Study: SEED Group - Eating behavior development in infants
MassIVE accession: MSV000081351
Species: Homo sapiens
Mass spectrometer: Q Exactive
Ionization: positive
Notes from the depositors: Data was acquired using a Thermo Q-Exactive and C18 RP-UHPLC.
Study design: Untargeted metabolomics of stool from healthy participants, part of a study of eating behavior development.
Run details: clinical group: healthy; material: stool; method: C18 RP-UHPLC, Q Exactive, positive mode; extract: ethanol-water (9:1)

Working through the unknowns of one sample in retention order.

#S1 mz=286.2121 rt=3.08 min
{58.0530: 112, 68.0498: 63 = C4H6N+, 84.0809: 57 = C5H10N+, 86.0965: 255 = C5H12N+, 95.0854: 69 = C7H11+, 110.0964: 251 = C7H12N+, 112.1120: 86 = C7H14N+, 127.1229: 999 = C7H15N2+, 130.0650: 732 = C9H8N+, 132.0808: 97 = C9H10N+, 132.1018: 105 = C6H14NO2+, 155.1178: 93 = C8H15N2O+, 218.0392: 304, 220.0549: 284, 223.1805: 145 = C13H23N2O+ (CH5NO2 lost), 236.0497: 153, 238.0654: 200, 241.1909: 149 = C13H25N2O2+ (CH3NO lost), 264.0444: 517, 269.1860: 87 = C14H25N2O3+ (NH3 lost), 282.0547: 647, 286.2121: 51 = C14H28N3O3+ precursor}
Annotation?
Ion formula probably C14H28N3O3+. Class: Carboxylic acids and derivatives. (p = 0.55)

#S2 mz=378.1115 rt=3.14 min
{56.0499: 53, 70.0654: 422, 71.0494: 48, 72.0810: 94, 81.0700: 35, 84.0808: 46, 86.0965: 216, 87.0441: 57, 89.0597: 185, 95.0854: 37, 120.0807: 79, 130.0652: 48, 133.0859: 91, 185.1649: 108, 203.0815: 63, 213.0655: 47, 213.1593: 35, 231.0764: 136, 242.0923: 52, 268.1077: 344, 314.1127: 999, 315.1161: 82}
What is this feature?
Tentative formulas, best first: C17H20N3O5S+, score 0.74. The first would be C17H19N3O5S as [M+H]+. Assuming C17H20N3O5S+: peaks explained: 314.1127 C16H16N3O4+, 268.1077 C15H14N3O2+, 242.0923 C13H12N3O2+, 231.0764 C12H11N2O3+, 213.0655 C12H9N2O2+, 203.0815 C11H11N2O2+, 130.0652 C9H8N+, 120.0807 C8H10N+, 87.0441 C4H7O2+, 86.0965 C5H12N+, 84.0808 C5H10N+, 72.0810 C4H10N+, 71.0494 C4H7O+, 70.0654 C4H8N+, 56.0499 C3H6N+. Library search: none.

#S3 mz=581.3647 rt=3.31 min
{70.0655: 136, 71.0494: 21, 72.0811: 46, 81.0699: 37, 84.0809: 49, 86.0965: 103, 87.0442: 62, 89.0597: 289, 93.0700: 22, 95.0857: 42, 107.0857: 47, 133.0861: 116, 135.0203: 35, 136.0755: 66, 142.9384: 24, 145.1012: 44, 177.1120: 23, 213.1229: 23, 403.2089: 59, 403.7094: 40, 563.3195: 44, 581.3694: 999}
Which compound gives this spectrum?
Fragments with one fitting formula: 145.1012 C11H13+, 107.0857 C8H11+, 95.0857 C7H11+, 93.0700 C7H9+, 89.0597 C4H9O2+, 87.0442 C4H7O2+, 86.0965 C5H12N+, 84.0809 C5H10N+, 81.0699 C6H9+, 72.0811 C4H10N+, 71.0494 C4H7O+, 70.0655 C4H8N+. Commonly read as 89.0597 (polyethylene glycol unit), 86.0965 (leucine or isoleucine immonium), 84.0809 (lysine or pipecolate immonium), though other structures fit. Formula: undetermined. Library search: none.

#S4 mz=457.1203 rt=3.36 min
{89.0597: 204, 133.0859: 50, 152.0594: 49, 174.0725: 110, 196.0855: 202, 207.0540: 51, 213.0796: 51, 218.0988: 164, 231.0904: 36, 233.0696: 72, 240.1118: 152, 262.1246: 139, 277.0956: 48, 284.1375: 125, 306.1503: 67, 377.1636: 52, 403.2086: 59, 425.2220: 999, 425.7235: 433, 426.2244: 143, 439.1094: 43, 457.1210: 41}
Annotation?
Fragments with one fitting formula: 89.0597 C4H9O2+. Commonly read as 89.0597 (polyethylene glycol unit), though other structures fit. Formula: undetermined. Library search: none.

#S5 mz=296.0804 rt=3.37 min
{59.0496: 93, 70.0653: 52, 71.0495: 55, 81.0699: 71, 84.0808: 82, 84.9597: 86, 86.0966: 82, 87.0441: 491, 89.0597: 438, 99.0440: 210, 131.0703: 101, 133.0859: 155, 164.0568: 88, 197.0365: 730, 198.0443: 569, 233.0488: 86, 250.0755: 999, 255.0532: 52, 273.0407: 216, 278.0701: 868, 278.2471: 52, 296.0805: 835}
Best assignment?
Neutral losses: H2O to 278.0701, CH2O2 to 250.0755. Fragments with one fitting formula: 131.0703 C6H11O3+, 99.0440 C5H7O2+, 89.0597 C4H9O2+, 87.0441 C4H7O2+, 86.0966 C5H12N+, 84.0808 C5H10N+, 81.0699 C6H9+, 71.0495 C4H7O+, 70.0653 C4H8N+, 59.0496 C3H7O+. Commonly read as 89.0597 (polyethylene glycol unit), though other structures fit. Formula: undetermined. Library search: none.

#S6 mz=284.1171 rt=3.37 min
{69.0702: 179 = C5H9+, 70.0654: 65 = C4H8N+, 72.0811: 83 = C4H10N+, 81.0700: 84 = C6H9+, 83.0856: 50 = C6H11+, 84.0808: 85 = C5H10N+, 89.0597: 444, 93.0700: 57 = C7H9+, 95.0854: 78 = C7H11+, 107.0854: 54 = C8H11+, 109.1013: 51 = C8H13+, 121.1011: 52, 128.0706: 49 = C6H10NO2+, 133.0859: 159, 135.1169: 49, 147.1169: 59, 159.1171: 53, 198.0442: 288 = C6H8N5OS+ (C5H10O lost), 210.0443: 348 = C7H8N5OS+ (C4H10O lost), 261.0897: 55, 266.1072: 90 = C11H16N5OS+ (H2O lost), 284.1171: 999 = C11H18N5O2S+ precursor}
Which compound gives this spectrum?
Ion formula probably C11H18N5O2S+. This ion alone may not settle the call. (p = 0.65)

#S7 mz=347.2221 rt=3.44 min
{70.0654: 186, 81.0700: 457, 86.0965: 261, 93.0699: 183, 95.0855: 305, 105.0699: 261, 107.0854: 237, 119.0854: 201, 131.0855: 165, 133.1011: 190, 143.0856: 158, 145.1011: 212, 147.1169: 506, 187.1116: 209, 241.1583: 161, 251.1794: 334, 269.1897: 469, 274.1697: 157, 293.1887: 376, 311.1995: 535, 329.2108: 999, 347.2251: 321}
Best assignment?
Neutral losses: H2O to 329.2108. Fragments with one fitting formula: 147.1169 C11H15+, 145.1011 C11H13+, 143.0856 C11H11+, 131.0855 C10H11+, 119.0854 C9H11+, 107.0854 C8H11+, 105.0699 C8H9+, 95.0855 C7H11+, 93.0699 C7H9+, 86.0965 C5H12N+, 81.0700 C6H9+, 70.0654 C4H8N+. Commonly read as 86.0965 (leucine or isoleucine immonium), 70.0654 (proline immonium), though other structures fit. Formula: undetermined. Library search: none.

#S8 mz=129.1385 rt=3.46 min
{55.0547: 49 = C4H7+ (C3H10N2 lost), 57.0339: 90, 58.0655: 103 = C3H8N+ (C4H9N lost), 67.0545: 65 = C5H7+ (C2H10N2 lost), 70.0653: 26, 72.0810: 343 = C4H10N+ (C3H7N lost), 78.9971: 58, 82.0652: 24, 83.0492: 75, 83.0856: 37, 84.0808: 287 = C5H10N+ (C2H7N lost), 88.9526: 53, 91.0542: 27, 93.0698: 149, 97.0075: 366, 101.0596: 74, 111.0440: 21, 111.0804: 55, 112.1120: 999 = C7H14N+ (NH3 lost), 113.1154: 45, 120.0235: 99, 129.1385: 451 = C7H17N2+ precursor}
Annotation?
Ion C7H17N2+, likely [M+H]+ of C7H16N2; structure open. (p = 0.85)

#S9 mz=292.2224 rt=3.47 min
{70.0653: 97 = C4H8N+, 72.0810: 509 = C4H10N+, 81.0700: 86 = C6H9+, 84.0808: 498 = C5H10N+, 86.0965: 85 = C5H12N+, 95.0491: 107 = C6H7O+, 98.0964: 177 = C6H12N+, 112.1120: 757 = C7H14N+, 120.0808: 115 = C8H10N+, 129.1385: 711 = C7H17N2+, 144.1019: 113 = C7H14NO2+, 146.1651: 194 = C7H20N3+, 160.0968: 123 = C7H14NO3+, 169.1336: 174, 182.1176: 95 = C10H16NO2+, 200.1280: 494 = C10H18NO3+ (C3H12N2O lost), 205.1547: 205 = C9H21N2O3+ (C4H9NO lost), 218.1387: 272 = C10H20NO4+ (C3H10N2 lost), 223.1654: 93 = C9H23N2O4+ (C4H7N lost), 256.2016: 220 = C13H26N3O2+ (2 H2O lost), 274.2122: 165 = C13H28N3O3+ (H2O lost), 292.2226: 999 = C13H30N3O4+ precursor}
Which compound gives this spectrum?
Ion formula probably C13H30N3O4+. (p = 0.69)

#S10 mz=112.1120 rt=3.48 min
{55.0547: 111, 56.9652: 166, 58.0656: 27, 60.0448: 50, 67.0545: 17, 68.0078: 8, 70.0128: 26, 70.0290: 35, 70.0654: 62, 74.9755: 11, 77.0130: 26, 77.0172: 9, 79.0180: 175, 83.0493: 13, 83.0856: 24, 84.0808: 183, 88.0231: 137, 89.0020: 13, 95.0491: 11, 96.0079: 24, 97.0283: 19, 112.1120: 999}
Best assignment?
Composition C7H14N+; not identified further.

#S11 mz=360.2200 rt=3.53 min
{81.0700: 111 = C6H9+, 95.0855: 192 = C7H11+, 105.0698: 131 = C8H9+, 107.0855: 132 = C8H11+, 109.1012: 145 = C8H13+, 119.0855: 118 = C9H11+, 121.1011: 121 = C9H13+, 122.0269: 144 = C3H8NO2S+, 133.1011: 203, 147.0804: 174 = C10H11O+, 147.1167: 174 = C11H15+, 161.1325: 196 = C12H17+, 165.0910: 163 = C10H13O2+, 203.1432: 531, 203.1795: 999 = C15H23+, 204.1827: 86, 245.0476: 170, 253.1617: 130 = C15H25OS+, 324.1985: 162 = C18H30NO2S+ (2 H2O lost), 325.1816: 120 = C18H29O3S+ (H2O + NH3 lost), 342.2097: 358 = C18H32NO3S+ (H2O lost), 360.2218: 100 = C18H34NO4S+ precursor}
What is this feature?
Ion formula probably C18H34NO4S+. (p = 0.76)

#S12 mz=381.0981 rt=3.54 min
{70.0654: 37, 81.0700: 46 = C6H9+, 84.0809: 55, 86.0965: 35, 87.0441: 999 = C4H7O2+, 88.0473: 48, 89.0597: 234 = C4H9O2+, 93.0699: 30, 95.0856: 37, 105.0700: 37, 109.1011: 29, 110.0713: 57, 114.0549: 119, 133.0859: 87, 174.0737: 30, 176.1064: 29, 187.1326: 40 = C10H19O3+, 200.1432: 40, 283.1292: 37, 301.1404: 830 = C16H22NaO4+ (SO3 lost), 302.1443: 71, 381.1028: 57}
What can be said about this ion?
Ion formula probably C16H22NaO7S+. This ion alone may not settle the call. (p = 0.72)

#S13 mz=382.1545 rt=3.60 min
{69.0701: 38, 72.0809: 20, 83.0856: 51 = C6H11+, 87.0441: 34, 89.0597: 39, 110.0713: 40, 111.0804: 23, 134.0964: 225 = C9H12N+, 135.0999: 36, 146.1651: 20, 182.0495: 397 = C6H8N5S+, 194.0494: 55 = C7H8N5S+, 197.1284: 36, 250.1119: 999 = C11H16N5S+, 251.1143: 61, 265.1544: 26, 382.1538: 93 = C16H24N5O4S+ precursor}
What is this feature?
[M+H]+ of C16H23N5O4S, probably CSc1nc(NCC=C(C)C)c2ncn(C3OC(CO)C(O)C3O)c2n1. Class: Purine nucleosides. (p = 0.72).
Structure candidates for C16H23N5O4S [M+H]+, most likely first: CSc1nc(NCC=C(C)C)c2ncn(C3OC(CO)C(O)C3O)c2n1 72%; other 28%

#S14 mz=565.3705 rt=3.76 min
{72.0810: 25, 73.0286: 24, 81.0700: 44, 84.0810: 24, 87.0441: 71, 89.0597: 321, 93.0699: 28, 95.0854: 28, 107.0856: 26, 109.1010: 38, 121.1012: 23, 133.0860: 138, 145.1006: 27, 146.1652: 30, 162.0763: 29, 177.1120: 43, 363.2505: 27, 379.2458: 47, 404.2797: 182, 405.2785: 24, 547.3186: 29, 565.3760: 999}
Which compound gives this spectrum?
Fragments with one fitting formula: 146.1652 C7H20N3+, 145.1006 C11H13+, 121.1012 C9H13+, 109.1010 C8H13+, 107.0856 C8H11+, 95.0854 C7H11+, 93.0699 C7H9+, 89.0597 C4H9O2+, 87.0441 C4H7O2+, 84.0810 C5H10N+, 81.0700 C6H9+, 73.0286 C3H5O2+, 72.0810 C4H10N+. Commonly read as 89.0597 (polyethylene glycol unit), though other structures fit. Tentative formulas, best first: C28H49N6O6+, score 0.13; C27H53N2O10+, score 0.08. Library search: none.

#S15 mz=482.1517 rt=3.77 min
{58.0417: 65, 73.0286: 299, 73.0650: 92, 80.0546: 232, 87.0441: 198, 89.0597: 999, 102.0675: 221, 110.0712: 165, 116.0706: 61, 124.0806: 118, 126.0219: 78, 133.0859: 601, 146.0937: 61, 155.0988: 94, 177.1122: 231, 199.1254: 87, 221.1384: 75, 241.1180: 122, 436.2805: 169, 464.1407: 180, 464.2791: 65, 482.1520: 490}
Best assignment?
Neutral losses: H2O to 464.1407. Fragments with one fitting formula: 116.0706 C5H10NO2+, 110.0712 C5H8N3+, 89.0597 C4H9O2+, 87.0441 C4H7O2+, 73.0650 C4H9O+, 73.0286 C3H5O2+. Commonly read as 110.0712 (histidine immonium), 89.0597 (polyethylene glycol unit), though other structures fit. Tentative formulas, best first: C25H22F2N3O5+, score 0.13. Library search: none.

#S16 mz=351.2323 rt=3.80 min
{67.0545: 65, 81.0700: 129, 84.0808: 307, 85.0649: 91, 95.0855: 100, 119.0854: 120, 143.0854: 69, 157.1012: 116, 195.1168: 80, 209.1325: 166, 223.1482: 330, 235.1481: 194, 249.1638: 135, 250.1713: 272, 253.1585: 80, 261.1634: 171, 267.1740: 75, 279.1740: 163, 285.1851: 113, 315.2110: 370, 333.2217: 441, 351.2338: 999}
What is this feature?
Neutral losses: H2O to 333.2217, 2 H2O to 315.2110. Fragments with one fitting formula: 157.1012 C12H13+, 143.0854 C11H11+, 119.0854 C9H11+, 95.0855 C7H11+, 85.0649 C5H9O+, 84.0808 C5H10N+, 81.0700 C6H9+, 67.0545 C5H7+. Commonly read as 84.0808 (lysine or pipecolate immonium), though other structures fit. Formula: undetermined. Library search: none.

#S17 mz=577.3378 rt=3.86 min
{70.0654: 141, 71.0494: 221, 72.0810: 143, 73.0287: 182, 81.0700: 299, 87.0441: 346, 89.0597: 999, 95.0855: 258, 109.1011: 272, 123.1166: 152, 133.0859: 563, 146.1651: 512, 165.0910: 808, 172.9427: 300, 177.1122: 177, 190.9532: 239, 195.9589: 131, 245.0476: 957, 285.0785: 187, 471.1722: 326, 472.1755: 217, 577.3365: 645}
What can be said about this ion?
Fragments with one fitting formula: 146.1651 C7H20N3+, 123.1166 C9H15+, 109.1011 C8H13+, 95.0855 C7H11+, 89.0597 C4H9O2+, 87.0441 C4H7O2+, 81.0700 C6H9+, 73.0287 C3H5O2+, 72.0810 C4H10N+, 71.0494 C4H7O+, 70.0654 C4H8N+. Commonly read as 89.0597 (polyethylene glycol unit), though other structures fit. Formula: undetermined. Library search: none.

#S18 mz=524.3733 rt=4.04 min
{81.0700: 82 = C6H9+, 85.0649: 337 = C5H9O+, 89.0597: 93, 93.0699: 49 = C7H9+, 95.0855: 80 = C7H11+, 101.0597: 41 = C5H9O2+, 107.0855: 63 = C8H11+, 109.1012: 86 = C8H13+, 118.0862: 76 = C5H12NO2+, 119.0854: 43 = C9H11+, 121.1012: 65 = C9H13+, 133.0859: 52, 133.1011: 45, 135.1169: 39 = C10H15+, 145.1013: 43 = C11H13+, 156.1019: 55 = C8H14NO2+, 165.0910: 125 = C10H13O2+, 245.0477: 52, 353.2472: 53 = C24H33O2+, 371.2581: 77 = C24H35O3+, 389.2683: 42 = C24H37O4+, 524.3731: 999 = C33H50NO4+ precursor}
Annotation?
Ion formula probably C33H50NO4+. (p = 0.67)

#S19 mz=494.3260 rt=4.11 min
{81.0700: 12 = C6H9+, 85.0648: 6 = C5H9O+, 89.0596: 13, 93.0699: 5 = C7H9+, 95.0855: 9 = C7H11+, 107.0855: 7 = C8H11+, 109.1011: 9 = C8H13+, 121.1011: 6 = C9H13+, 133.0860: 7, 133.1008: 5, 165.0911: 9 = C10H13O2+, 186.1275: 9 = C13H16N+, 201.1498: 5, 476.3165: 6 = C31H42NO3+ (H2O lost), 494.3261: 999 = C31H44NO4+ precursor}
Annotation?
Ion formula probably C31H44NO4+. (p = 0.65).
Structure candidates for C31H43NO4 [M+H]+, most likely first: CNC(=O)OCC1(C)CCC2(C)CCC3(C)C4=CC=C5C(=CC(=O)C(O)=C5C)C4(C)CCC3(C)C2C1 8%; CC(=CCC1=C(C)C(=O)c2ccccc2C1=O)CCC=C(C)C(=O)NCCCCCCCCCCO 3%; other 89%

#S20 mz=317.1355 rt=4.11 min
{67.0545: 56 = C5H7+, 81.0700: 120 = C6H9+, 93.0699: 99 = C7H9+, 95.0855: 120 = C7H11+, 107.0854: 85 = C8H11+, 109.1012: 85 = C8H13+, 119.0854: 46 = C9H11+, 121.1011: 89 = C9H13+, 125.0960: 57 = C8H13O+, 131.0854: 49 = C10H11+, 145.1008: 45 = C11H13+, 161.1324: 52 = C12H17+, 163.1480: 209 = C12H19+, 165.0911: 107 = C10H13O2+, 177.0912: 45 = C11H13O2+, 186.0548: 46, 187.1481: 91 = C14H19+, 205.1588: 56 = C14H21O+, 299.1240: 433 = C16H20NaO4+ (H2O lost), 299.2343: 55, 301.1824: 75, 317.1358: 999 = C16H22NaO5+ precursor}
What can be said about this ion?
Ion formula probably C16H22NaO5+. (p = 0.80)

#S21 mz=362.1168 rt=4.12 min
{61.0110: 608 = C2H5S+, 81.0700: 463 = C6H9+, 93.0698: 671 = C7H9+, 95.0855: 625 = C7H11+, 105.0698: 340 = C8H9+, 107.0855: 509 = C8H11+, 109.1012: 383 = C8H13+, 113.0959: 456 = C7H13O+, 119.0854: 549 = C9H11+, 121.1011: 470 = C9H13+, 133.1011: 421, 137.0960: 354 = C9H13O+, 189.1636: 442, 213.0657: 344 = C12H9N2O2+, 231.0764: 770 = C12H11N2O3+, 249.1845: 410, 268.1075: 999 = C15H14N3O2+ (C2H6O2S lost), 314.1127: 682 = C16H16N3O4+ (CH4S lost), 316.1112: 710 = C16H18N3O2S+ (CH2O2 lost), 327.1981: 520, 345.2096: 356, 362.1163: 343 = C17H20N3O4S+ precursor}
Which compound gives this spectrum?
Ion C17H20N3O4S+, likely [M+H]+ of C17H19N3O4S; structure open. A better scan would help confirm this. (p = 0.89)

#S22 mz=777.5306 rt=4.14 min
{67.0545: 190 = C5H7+, 71.0492: 182 = C4H7O+, 79.0544: 264 = C6H7+, 81.0336: 388 = C5H5O+, 81.0698: 203 = C6H9+, 83.0492: 226 = C5H7O+, 87.0441: 401 = C4H7O2+, 89.0597: 999, 91.0542: 223 = C7H7+, 93.0698: 194 = C7H9+, 95.0490: 194 = C6H7O+, 95.0855: 176 = C7H11+, 105.0698: 227 = C8H9+, 119.0853: 183 = C9H11+, 121.1009: 198 = C9H13+, 131.0851: 210 = C10H11+, 133.0857: 558, 146.1651: 289, 177.1118: 200, 299.1382: 300, 353.2481: 491 = C24H33O2+, 371.2586: 567 = C24H35O3+}
Identity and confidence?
Ion formula probably C48H73O8+. This ion alone may not settle the call. (p = 0.79)
